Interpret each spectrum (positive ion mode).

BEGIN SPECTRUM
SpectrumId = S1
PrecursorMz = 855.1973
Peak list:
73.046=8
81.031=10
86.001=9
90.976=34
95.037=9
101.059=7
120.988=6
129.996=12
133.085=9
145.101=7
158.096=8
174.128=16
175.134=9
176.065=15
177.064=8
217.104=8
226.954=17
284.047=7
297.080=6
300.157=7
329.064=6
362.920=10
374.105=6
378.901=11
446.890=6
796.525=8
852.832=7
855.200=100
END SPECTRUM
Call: Fragments with one fitting formula: 174.128 C12H16N+, 158.096 C11H12N+, 145.101 C11H13+. Formula: undetermined. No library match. Retention time: 23.3 min.

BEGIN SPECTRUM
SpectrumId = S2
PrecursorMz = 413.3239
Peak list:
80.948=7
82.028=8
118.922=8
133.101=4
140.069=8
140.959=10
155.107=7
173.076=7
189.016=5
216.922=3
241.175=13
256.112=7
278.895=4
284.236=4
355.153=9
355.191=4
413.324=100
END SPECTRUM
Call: Fragments with one fitting formula: 155.107 C9H15O2+, 133.101 C10H13+. Formula: undetermined. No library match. Retention time: 19.6 min.

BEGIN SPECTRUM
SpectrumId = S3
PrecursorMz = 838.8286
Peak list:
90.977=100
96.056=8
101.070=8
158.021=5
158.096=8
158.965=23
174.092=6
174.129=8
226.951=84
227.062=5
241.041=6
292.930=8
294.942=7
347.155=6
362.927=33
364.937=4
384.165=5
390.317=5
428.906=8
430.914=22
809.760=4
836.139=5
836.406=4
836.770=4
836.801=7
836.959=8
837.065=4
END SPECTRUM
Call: Fragments with one fitting formula: 158.096 C11H12N+, 96.056 C4H6N3+. Formula: undetermined. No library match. Retention time: 27.2 min.

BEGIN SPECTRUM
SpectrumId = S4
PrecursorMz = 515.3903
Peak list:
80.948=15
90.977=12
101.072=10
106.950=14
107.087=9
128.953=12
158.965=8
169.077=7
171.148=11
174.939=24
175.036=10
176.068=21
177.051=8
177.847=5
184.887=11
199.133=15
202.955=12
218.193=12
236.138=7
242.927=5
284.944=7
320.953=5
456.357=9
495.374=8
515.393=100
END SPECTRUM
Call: Fragments with one fitting formula: 169.077 C11H9N2+, 101.072 C4H9N2O+. Formula: undetermined. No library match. Retention time: 20.4 min.

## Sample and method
Sample origin: Pseudomonas aeruginosa
Instrument: timsTOF Pro
Method: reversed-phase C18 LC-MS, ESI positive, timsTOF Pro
Material: bacterial cell pellet
Medium: LB medium
Extract: methanol
Time: grown to OD600 about 2
Strain: isolate ESP067
Project: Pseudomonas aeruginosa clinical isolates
Tags: Pseudomonas aeruginosa
